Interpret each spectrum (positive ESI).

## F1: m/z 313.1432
strong (>30%): 91.0547 [C7H7+] 149.0236 [C8H5O3+] 301.1410
medium (5-30%): 205.0844 313.1431 [precursor]
weak (<5%): 121.0287 239.0758
Result: [M+H]+ of C19H20O4; probably Benzyl butyl phthalate, CCCCOC(=O)c1ccccc1C(=O)OCc1ccccc1 or a near isomer. (p = 0.84). tR 1.1 min.
Structure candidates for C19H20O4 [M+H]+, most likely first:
  Benzyl butyl phthalate, CCCCOC(=O)c1ccccc1C(=O)OCc1ccccc1: 21%
  something else: 79%

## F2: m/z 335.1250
strong (>30%): 301.1422 317.1150 [C16H22KO4+] 335.1248 [precursor]
medium (5-30%): 149.0220 205.0854 [C12H13O3+] 282.2510 300.2598 313.1429
weak (<5%): 264.2415 274.9764 292.9801 313.2162
Result: Best ion formula, uncertain: C16H24KO5+. This ion alone may not settle the call. (p = 0.72). tR 1.1 min.

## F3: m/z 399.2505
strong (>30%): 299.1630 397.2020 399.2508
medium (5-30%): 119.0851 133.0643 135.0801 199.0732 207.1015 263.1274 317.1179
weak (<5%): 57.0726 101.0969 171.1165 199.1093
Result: Best ion formula, uncertain: C18H40O7P+. This spectrum alone may not be enough to confirm it. tR 1.1 min.

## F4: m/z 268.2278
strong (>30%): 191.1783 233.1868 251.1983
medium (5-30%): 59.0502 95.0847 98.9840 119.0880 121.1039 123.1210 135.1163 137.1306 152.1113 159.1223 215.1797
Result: Best ion formula, uncertain: C16H30NO2+. This spectrum alone may not be enough to confirm it. tR 1.2 min.

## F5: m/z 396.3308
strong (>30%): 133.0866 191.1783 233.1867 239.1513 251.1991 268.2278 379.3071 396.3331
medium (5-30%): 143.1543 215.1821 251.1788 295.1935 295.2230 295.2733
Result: By mass alone: 143.1543 C8H19N2+. Formula: undetermined. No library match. tR 1.2 min.

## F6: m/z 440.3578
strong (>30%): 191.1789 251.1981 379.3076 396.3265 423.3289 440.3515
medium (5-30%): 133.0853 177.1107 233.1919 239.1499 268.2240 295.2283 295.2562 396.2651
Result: Losses from the precursor: NH3 to 423.3289. Formula: undetermined. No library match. tR 1.2 min.

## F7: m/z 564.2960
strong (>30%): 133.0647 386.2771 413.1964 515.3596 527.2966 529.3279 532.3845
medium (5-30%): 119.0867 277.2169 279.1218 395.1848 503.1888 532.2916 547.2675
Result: Losses from the precursor: NH3 to 547.2675. By mass alone: 119.0867 C9H11+. Formula: undetermined. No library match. tR 1.2 min.

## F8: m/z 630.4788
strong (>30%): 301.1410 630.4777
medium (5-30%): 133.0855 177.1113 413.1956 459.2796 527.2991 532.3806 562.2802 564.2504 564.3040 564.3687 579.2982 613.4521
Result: Best ion formula, uncertain: C31H68NO11+. This spectrum alone may not be enough to confirm it. tR 1.2 min.

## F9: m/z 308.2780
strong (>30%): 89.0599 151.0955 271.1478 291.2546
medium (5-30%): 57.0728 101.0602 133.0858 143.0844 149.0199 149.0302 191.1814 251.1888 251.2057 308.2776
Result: By mass alone: 89.0599 C4H9O2+. Possible markers: 89.0599 (polyethylene glycol unit). Formula: undetermined. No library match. tR 1.2 min.

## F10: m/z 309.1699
strong (>30%): 133.0650 [C9H9O+] 151.0967 [C6H15O4+] 231.1008 [C14H15O3+] 291.2534
medium (5-30%): 59.0639 133.0945 159.1160 [C12H15+] 249.1129 [C14H17O4+] 253.2114 271.1512 271.2093 291.1698 292.2426 292.2655
Result: Ion C17H25O5+, likely [M+H]+ of C17H24O5; structure open. A better scan would help confirm this. (p = 0.79). tR 1.2 min.

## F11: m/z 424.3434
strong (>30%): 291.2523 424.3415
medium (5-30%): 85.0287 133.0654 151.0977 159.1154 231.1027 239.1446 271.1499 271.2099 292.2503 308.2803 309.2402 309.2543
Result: Tentative formulas, best first: C25H46NO4+, score 0.66. Under C25H46NO4+: fragments: 292.2503 C15H34NO4+, 291.2523 C16H35O4+, 151.0977 C6H15O4+, 133.0654 C9H9O+, 85.0287 C4H5O2+. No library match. tR 1.2 min.

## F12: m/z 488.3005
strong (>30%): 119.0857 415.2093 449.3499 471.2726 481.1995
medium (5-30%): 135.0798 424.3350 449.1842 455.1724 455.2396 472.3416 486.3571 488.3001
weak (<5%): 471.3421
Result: Losses from the precursor: NH3 to 471.2726. By mass alone: 119.0857 C9H11+. Formula: undetermined. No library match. tR 1.3 min.

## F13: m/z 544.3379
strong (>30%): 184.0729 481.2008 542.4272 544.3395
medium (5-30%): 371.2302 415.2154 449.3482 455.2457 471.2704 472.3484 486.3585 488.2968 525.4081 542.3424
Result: Ion formula C28H51NO7P+; adduct and structure open. A better scan would help confirm this. tR 1.3 min.

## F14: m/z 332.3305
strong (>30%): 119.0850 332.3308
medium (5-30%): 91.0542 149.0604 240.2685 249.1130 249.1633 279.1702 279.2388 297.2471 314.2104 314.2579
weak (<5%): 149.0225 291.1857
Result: Best ion formula, uncertain: C23H42N+. tR 1.3 min.

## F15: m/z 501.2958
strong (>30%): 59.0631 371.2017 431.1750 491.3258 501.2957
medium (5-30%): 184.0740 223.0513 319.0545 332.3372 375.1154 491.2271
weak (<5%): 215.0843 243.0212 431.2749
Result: Ion formula C24H47NaO7P+; adduct and structure open. This ion alone may not settle the call. Some main peaks are unassigned, so the spectrum may be mixed. tR 1.3 min.

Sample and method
Species: Mus musculus
Genotype: wild type
Time: 1 year old
Material: retinal tissue
Study: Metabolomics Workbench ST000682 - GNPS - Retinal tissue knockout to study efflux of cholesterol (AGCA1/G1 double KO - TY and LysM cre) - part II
